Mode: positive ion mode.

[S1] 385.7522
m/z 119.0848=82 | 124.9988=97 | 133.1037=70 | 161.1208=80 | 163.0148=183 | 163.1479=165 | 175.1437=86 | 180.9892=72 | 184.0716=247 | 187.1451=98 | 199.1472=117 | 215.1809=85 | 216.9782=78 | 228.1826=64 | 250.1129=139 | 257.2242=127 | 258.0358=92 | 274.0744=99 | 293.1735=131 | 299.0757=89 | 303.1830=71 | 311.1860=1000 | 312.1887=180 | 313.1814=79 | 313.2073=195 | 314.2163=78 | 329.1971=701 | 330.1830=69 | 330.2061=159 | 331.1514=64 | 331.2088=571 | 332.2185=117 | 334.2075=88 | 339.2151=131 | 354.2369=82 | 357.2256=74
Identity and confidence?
Small ions: 163.1479 C12H19+, 119.0848 C9H11+. No confident formula. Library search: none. Elutes at 399 s.

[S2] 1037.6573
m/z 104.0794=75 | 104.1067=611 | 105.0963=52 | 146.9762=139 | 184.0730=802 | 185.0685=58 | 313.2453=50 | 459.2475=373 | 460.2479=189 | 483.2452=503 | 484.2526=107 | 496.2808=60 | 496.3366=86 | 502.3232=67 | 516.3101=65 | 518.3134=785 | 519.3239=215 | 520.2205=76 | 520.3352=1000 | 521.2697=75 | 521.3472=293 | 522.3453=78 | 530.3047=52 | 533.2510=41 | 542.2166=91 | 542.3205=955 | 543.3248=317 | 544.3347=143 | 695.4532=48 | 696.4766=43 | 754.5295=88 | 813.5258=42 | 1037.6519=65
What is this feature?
Best ion formula, uncertain: C50H100N2NaO14P2+. Another ion of the same compound would help confirm this. Elutes at 351 s.
Peak formulas, by exact mass: 1037.6519 C50H100N2NaO14P2+ (precursor); 313.2453 C15H34N2NaO3+; 104.1067 C5H14NO+

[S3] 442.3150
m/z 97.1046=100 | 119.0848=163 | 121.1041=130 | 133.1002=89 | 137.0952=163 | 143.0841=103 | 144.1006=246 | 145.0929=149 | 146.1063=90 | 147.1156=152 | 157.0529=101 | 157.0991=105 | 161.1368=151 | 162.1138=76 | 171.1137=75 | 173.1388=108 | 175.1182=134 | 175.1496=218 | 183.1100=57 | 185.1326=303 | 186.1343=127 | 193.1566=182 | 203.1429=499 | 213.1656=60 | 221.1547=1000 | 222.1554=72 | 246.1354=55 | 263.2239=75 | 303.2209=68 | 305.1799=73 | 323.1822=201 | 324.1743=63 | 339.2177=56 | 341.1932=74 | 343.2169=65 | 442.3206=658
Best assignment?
Small ions: 173.1388 C7H17N4O+, 133.1002 C10H13+, 119.0848 C9H11+. No confident formula. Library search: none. Elutes at 304 s.

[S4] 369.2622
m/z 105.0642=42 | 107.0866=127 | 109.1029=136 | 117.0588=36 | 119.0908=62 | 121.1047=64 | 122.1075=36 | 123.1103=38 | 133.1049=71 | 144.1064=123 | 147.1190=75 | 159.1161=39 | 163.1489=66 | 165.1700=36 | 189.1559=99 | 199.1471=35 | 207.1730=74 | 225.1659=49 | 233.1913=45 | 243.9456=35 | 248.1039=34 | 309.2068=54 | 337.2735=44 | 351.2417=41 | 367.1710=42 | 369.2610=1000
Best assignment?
Best ion formula, uncertain: C21H37O5+. Elutes at 301 s.

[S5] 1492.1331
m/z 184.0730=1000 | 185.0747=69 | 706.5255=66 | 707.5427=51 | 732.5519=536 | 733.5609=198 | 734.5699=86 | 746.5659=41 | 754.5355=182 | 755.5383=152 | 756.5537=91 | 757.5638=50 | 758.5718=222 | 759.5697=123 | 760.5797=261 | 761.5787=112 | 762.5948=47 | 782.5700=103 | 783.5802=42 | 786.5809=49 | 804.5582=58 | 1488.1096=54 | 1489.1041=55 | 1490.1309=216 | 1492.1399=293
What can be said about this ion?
Best ion formula, uncertain: C82H161N2O16P2+. Another ion of the same compound would help confirm this. Much of the strong signal is not assigned to this ion. Elutes at 407 s.

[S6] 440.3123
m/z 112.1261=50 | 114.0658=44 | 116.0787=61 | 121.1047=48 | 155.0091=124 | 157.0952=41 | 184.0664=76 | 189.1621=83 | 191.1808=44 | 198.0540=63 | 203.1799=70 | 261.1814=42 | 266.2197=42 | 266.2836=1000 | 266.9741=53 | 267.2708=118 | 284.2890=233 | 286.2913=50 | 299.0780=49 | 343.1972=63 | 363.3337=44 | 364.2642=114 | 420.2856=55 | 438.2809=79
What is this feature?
Best ion formula, uncertain: C21H47NO6P+. Elutes at 361 s.
Peak formulas, by exact mass: 266.2836 C18H36N+; 203.1799 C15H23+

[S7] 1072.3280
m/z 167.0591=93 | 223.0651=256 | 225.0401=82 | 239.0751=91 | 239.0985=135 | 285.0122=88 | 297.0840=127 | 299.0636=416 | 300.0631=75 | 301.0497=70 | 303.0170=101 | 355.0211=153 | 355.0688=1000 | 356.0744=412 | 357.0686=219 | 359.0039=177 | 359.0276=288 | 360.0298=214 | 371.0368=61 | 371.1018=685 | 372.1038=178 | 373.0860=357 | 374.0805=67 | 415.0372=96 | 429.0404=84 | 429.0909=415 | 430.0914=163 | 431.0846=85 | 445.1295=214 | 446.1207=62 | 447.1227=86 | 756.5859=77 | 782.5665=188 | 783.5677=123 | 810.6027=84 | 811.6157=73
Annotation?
Reads as siloxane background ion. Elutes at 653 s.

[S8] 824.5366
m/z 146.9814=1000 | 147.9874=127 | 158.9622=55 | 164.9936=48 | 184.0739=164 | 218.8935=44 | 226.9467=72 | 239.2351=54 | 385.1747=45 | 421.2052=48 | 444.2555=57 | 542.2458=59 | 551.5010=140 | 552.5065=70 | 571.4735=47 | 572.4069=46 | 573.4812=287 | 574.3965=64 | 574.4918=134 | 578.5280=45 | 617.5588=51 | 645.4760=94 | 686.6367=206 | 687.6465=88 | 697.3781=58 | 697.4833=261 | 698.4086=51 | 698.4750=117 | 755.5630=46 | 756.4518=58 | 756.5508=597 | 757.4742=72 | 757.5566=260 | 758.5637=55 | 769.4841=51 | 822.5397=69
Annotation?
Best ion formula, uncertain: C45H79NO10P+. This scan alone may not settle the call. Elutes at 639 s.
Peak formulas, by exact mass: 698.4750 C38H69NO8P+; 574.4918 C33H69NO4P+; 572.4069 C31H59NO6P+; 571.4735 C37H63O4+; 551.5010 C35H67O4+; 385.1747 C19H30O6P+; 184.0739 C5H15NO4P+; 164.9936 C4H6O5P+

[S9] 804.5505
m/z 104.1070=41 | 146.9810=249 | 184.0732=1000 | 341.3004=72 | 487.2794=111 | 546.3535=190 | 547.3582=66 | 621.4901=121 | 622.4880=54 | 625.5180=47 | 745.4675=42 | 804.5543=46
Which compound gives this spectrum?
Likely the lipid PC 38:7 (C46H78NO8P, [M+H]+). Elutes at 378 s.
Peak formulas, by exact mass: 804.5543 C46H79NO8P+ (precursor); 546.3535 C28H53NO7P+; 487.2794 C25H44O7P+; 184.0732 C5H15NO4P+; 104.1070 C5H14NO+

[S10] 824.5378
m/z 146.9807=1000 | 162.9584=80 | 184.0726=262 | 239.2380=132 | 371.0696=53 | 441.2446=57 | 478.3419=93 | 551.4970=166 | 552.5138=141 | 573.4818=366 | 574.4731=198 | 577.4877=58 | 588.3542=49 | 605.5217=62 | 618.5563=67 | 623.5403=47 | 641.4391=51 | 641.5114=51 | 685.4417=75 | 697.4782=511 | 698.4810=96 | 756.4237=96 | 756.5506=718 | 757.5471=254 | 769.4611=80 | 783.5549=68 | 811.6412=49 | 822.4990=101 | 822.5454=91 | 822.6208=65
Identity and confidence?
Best ion formula, uncertain: C45H79NO10P+. This scan alone may not settle the call. Elutes at 606 s.
Peak formulas, by exact mass: 697.4782 C39H70O8P+; 685.4417 C37H66O9P+; 552.5138 C38H66NO+; 478.3419 C28H49NO3P+; 239.2380 C16H31O+; 184.0726 C5H15NO4P+

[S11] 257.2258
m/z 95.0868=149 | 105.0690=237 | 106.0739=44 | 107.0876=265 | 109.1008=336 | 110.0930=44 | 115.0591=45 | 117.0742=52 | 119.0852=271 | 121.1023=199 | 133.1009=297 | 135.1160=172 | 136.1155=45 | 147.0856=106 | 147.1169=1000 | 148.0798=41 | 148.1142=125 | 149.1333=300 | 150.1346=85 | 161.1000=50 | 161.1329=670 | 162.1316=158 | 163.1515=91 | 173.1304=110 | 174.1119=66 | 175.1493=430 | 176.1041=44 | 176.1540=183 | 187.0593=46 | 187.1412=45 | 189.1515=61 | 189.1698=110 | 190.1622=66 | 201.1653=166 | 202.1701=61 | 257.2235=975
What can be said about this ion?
Small ions: 161.1329 C12H17+, 147.1169 C11H15+, 135.1160 C10H15+, 133.1009 C10H13+, 119.0852 C9H11+, 109.1008 C8H13+, 105.0690 C8H9+. No confident formula. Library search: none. Elutes at 312 s.

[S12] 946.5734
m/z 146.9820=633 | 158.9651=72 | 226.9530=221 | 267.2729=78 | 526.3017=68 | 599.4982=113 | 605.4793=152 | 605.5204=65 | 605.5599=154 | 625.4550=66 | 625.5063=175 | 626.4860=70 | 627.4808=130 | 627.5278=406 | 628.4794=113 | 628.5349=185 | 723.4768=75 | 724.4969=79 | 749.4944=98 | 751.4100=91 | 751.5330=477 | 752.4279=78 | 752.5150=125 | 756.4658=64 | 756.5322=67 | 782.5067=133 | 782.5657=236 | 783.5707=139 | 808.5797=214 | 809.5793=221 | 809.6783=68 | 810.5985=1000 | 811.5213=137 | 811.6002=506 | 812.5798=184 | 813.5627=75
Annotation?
Best ion formula, uncertain: C50H86NNaO12P+. Elutes at 571 s.
Peak formulas, by exact mass: 599.4982 C37H68NaO4+; 526.3017 C27H44NO9+; 146.9820 C2H5NaO4P+

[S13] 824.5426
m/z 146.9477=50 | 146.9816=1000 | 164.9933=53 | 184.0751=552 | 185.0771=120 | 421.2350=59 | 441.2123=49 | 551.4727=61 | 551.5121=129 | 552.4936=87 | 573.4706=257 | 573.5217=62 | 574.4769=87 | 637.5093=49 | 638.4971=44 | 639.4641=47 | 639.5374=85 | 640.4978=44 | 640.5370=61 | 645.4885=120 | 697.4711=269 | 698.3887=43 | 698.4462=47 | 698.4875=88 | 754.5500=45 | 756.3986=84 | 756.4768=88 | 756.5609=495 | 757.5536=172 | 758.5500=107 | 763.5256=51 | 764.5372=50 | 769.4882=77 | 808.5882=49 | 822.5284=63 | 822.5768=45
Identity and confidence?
Best ion formula, uncertain: C45H79NO10P+. Elutes at 552 s.

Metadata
Source given for the study: animalia
MS platform: maXis
Preparation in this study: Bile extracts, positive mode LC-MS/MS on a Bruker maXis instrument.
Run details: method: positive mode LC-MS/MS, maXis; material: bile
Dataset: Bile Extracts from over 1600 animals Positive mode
